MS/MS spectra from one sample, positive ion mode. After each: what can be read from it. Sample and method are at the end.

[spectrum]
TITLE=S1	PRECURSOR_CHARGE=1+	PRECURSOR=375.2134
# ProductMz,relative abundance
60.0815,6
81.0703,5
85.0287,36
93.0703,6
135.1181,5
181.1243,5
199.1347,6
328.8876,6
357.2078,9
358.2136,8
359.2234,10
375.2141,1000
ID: Tentatively Prostaglandin H2, CCCCCC(O)C=CC1C2CC(OO2)C1CC=CCCCC(=O)O (C20H32O5, [M+Na]+). RT = 4.3 min.
Structure candidates for C20H32O5 [M+Na]+, most likely first: Prostaglandin H2, CCCCCC(O)C=CC1C2CC(OO2)C1CC=CCCCC(=O)O, p=0.65 | other, p=0.35
Fragment ions: 81.0703: C6H9+ | 85.0287: C4H5O2+ | 93.0703: C7H9+ | 358.2136: C20H31NaO4+• | 375.2141: C20H32NaO5+ precursor

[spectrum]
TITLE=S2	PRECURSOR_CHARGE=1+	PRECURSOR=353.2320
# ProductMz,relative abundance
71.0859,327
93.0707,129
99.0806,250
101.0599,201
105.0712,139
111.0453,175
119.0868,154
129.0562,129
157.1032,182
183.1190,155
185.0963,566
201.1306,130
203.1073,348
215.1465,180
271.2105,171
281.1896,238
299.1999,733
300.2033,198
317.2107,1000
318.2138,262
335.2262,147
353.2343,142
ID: C20H33O5+; most likely C20H32O5 as [M+H]+. No structure assigned. This scan alone may not settle the call. RT = 4.3 min.
Structure candidates for C20H32O5 [M+H]+, most likely first: Thromboxane A2, CCCCCC(O)C=CC1OC2CC(O2)C1CC=CCCCC(=O)O, p=0.18 | CCCCCC(O)C1CC(C=CC=CCC=CCCCC(=O)O)OO1, p=0.03 | other, p=0.79
Fragment ions: 71.0859: C5H11+ | 93.0707: C7H9+ | 99.0806: C6H11O+ | 101.0599: C5H9O2+ | 111.0453: C6H7O2+ | 185.0963: C13H13O+ loss of C7H20O4 | 281.1896: C20H25O+ loss of H8O4 | 299.1999: C20H27O2+ loss of 3 H2O | 317.2107: C20H29O3+ loss of 2 H2O | 353.2343: C20H33O5+ precursor

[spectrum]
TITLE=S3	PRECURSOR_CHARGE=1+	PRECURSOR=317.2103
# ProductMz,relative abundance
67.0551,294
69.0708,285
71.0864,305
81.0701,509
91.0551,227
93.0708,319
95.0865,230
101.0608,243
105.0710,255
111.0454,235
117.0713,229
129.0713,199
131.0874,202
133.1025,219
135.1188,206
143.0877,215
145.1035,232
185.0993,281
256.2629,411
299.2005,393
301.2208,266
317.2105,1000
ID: The ion is C20H29O3+. RT = 4.3 min

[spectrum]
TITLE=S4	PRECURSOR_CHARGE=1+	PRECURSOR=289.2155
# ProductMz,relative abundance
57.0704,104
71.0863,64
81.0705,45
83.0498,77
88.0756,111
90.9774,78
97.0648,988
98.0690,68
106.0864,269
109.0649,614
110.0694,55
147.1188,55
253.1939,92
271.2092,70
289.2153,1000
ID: Tentatively Testosterone, CC12CCC(=O)C=C1CCC1C2CCC2(C)C(O)CCC12 (C19H28O2, [M+H]+). Likely class: Steroids and steroid derivatives. RT = 4.3 min.
Structure candidates for C19H28O2 [M+H]+, most likely first: Testosterone, CC12CCC(=O)C=C1CCC1C2CCC2(C)C(O)CCC12, p=0.53 | CC1CC2=CC(=O)CCC2(C)C2CCC3(C)OCCC3C12, p=0.05 | Benorterone, CC12CCC(=O)C=C1CC1C2CCC2(C)C1CCC2(C)O, p=0.05 | CC12CCC3C(CC=C4CC(=O)CCC43C)C1CC(O)C2 (in silico), p=0.03 | other, p=0.34
Fragment ions: 57.0704: C4H9+ | 71.0863: C5H11+ | 81.0705: C6H9+ | 83.0498: C5H7O+ | 97.0648: C6H9O+ loss of C13H20O | 109.0649: C7H9O+ loss of C12H20O | 253.1939: C19H25+ loss of 2 H2O | 289.2153: C19H29O2+ precursor

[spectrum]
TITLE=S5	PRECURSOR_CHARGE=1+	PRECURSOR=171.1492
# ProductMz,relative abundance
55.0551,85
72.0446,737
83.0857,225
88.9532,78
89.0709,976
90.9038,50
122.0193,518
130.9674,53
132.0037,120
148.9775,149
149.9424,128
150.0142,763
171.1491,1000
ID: Tentatively 3-Cyclohexyl-1,1-dimethylurea, CN(C)C(=O)NC1CCCCC1 (C9H18N2O, [M+H]+). This scan alone may not settle the call. RT = 4.3 min.
Structure candidates for C9H18N2O [M+H]+, most likely first: 3-Cyclohexyl-1,1-dimethylurea, CN(C)C(=O)NC1CCCCC1, p=0.58 | other, p=0.42
Fragment ions: 55.0551: C4H7+ loss of C5H12N2O | 72.0446: C3H6NO+ loss of C6H13N | 83.0857: C6H11+ loss of C3H8N2O | 89.0709: C3H9N2O+ loss of C6H10 | 171.1491: C9H19N2O+ precursor

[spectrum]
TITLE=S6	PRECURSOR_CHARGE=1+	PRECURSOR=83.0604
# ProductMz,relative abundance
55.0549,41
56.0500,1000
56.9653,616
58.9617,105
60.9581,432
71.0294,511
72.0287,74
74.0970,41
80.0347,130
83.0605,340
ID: Ion formula probably C4H7N2+. This scan alone may not settle the call. Some main peaks are unassigned, so the spectrum may be mixed. RT = 4.4 min

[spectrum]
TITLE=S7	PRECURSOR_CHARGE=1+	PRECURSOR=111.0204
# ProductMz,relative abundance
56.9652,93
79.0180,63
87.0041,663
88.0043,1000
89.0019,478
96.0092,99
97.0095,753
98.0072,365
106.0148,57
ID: Fragments with one fitting formula: 96.0092 C4H2NO2+. RT = 4.4 min

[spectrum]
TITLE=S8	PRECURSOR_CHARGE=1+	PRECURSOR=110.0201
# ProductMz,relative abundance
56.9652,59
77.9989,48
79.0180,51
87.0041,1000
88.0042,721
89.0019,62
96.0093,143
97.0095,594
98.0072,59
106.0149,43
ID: Likely magnesium adduct ion: MgC2H4N3O+. RT = 4.4 min

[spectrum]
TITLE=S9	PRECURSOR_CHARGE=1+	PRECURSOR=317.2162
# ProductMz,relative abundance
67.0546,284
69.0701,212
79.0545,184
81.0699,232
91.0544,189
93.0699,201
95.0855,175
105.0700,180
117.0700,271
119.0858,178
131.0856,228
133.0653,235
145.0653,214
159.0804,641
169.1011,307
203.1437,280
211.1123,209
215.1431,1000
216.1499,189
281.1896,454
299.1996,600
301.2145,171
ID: Fragments with one fitting formula: 117.0700 C9H9+, 105.0700 C8H9+, 95.0855 C7H11+, 93.0699 C7H9+, 91.0544 C7H7+, 81.0699 C6H9+, 79.0545 C6H7+, 69.0701 C5H9+, 67.0546 C5H7+. RT = 4.5 min

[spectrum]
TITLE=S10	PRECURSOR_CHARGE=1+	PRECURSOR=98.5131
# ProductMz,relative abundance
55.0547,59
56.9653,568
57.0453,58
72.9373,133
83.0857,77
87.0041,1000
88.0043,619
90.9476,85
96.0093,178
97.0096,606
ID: Unknown. RT = 4.5 min

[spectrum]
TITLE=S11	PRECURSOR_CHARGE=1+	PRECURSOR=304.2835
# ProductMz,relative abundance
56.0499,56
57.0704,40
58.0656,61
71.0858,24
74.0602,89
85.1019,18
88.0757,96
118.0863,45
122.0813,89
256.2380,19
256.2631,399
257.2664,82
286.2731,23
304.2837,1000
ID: [M+H]+ of C17H37NO3; a weak lead is N,N-bis(2-hydroxyethyl)tridecan-1-amine oxide, CCCCCCCCCCCCC[N+]([O-])(CCO)CCO or something close to it. Likely class: Organonitrogen compounds. RT = 4.7 min.
Structure candidates for C17H37NO3 [M+H]+, most likely first: N,N-bis(2-hydroxyethyl)tridecan-1-amine oxide, CCCCCCCCCCCCC[N+]([O-])(CCO)CCO, p=0.55 | other, p=0.45
Fragment ions: 56.0499: C3H6N+ | 57.0704: C4H9+ | 58.0656: C3H8N+ | 71.0858: C5H11+ | 74.0602: C3H8NO+ | 85.1019: C6H13+ | 88.0757: C4H10NO+ | 118.0863: C5H12NO2+ loss of C12H26O | 122.0813: C4H12NO3+ loss of C13H26 | 256.2631: C16H34NO+ loss of CH4O2 | 286.2731: C17H36NO2+ loss of H2O | 304.2837: C17H38NO3+ precursor

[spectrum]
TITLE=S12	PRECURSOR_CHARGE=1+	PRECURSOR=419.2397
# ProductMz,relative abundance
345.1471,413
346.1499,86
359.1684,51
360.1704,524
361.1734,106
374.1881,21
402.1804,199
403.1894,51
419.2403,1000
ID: The ion is C22H36NaO6+. Another ion of the same compound would help confirm this. Some main peaks are unassigned, so the spectrum may be mixed. RT = 4.7 min

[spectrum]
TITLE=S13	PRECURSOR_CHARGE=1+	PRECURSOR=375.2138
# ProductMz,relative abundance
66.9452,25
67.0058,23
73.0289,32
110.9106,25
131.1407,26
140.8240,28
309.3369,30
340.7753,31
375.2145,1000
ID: The ion is C20H32NaO5+. This scan alone may not settle the call. RT = 4.7 min

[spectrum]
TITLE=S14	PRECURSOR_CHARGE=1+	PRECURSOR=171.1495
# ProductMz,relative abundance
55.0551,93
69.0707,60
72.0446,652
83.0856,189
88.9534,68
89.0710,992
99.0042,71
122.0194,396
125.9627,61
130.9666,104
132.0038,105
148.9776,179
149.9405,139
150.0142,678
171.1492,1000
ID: Tentatively 3-Cyclohexyl-1,1-dimethylurea, CN(C)C(=O)NC1CCCCC1 (C9H18N2O, [M+H]+). RT = 4.7 min.
Structure candidates for C9H18N2O [M+H]+, most likely first: 3-Cyclohexyl-1,1-dimethylurea, CN(C)C(=O)NC1CCCCC1, p=0.62 | other, p=0.38
Fragment ions: 55.0551: C4H7+ loss of C5H12N2O | 69.0707: C5H9+ loss of C4H10N2O | 72.0446: C3H6NO+ loss of C6H13N | 83.0856: C6H11+ loss of C3H8N2O | 89.0710: C3H9N2O+ loss of C6H10 | 171.1492: C9H19N2O+ precursor

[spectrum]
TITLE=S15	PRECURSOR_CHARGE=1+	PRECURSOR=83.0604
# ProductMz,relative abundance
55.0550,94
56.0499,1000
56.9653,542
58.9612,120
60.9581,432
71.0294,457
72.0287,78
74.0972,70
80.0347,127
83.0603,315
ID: The ion is C4H7N2+. This scan alone may not settle the call. Some main peaks are unassigned, so the spectrum may be mixed. RT = 4.8 min

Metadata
Sample origin: Mus musculus
Acquired on: Q-Exactive
Preparation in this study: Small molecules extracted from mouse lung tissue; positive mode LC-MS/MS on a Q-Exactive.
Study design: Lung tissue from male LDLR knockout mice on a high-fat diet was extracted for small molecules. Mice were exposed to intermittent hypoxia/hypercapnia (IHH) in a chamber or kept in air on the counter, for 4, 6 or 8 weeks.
Sample: method: positive mode LC-MS/MS, Q-Exactive; treatment: air control; latitude and longitude as deposited: 32.84 N, 117.26 W; medium: high-fat diet; setting: On counter; genotype: LDLR knockout; material: lung tissue; time: 8 weeks
Data set: Mouse Lung Tissue Extract
Keywords: Mouse, Lung
MassIVE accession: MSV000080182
